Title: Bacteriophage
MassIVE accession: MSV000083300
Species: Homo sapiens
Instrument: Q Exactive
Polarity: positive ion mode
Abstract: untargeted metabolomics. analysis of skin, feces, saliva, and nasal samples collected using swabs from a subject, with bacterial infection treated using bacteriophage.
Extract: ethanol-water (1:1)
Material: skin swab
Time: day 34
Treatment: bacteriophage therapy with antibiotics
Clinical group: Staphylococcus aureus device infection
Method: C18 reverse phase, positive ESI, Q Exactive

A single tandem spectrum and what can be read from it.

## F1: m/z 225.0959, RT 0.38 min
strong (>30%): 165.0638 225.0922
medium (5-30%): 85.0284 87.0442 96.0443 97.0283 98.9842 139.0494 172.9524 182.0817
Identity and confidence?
Low-mass fragments fit 97.0283 C5H5O2+, 96.0443 C5H6NO+, 87.0442 C4H7O2+, 85.0284 C4H5O2+.
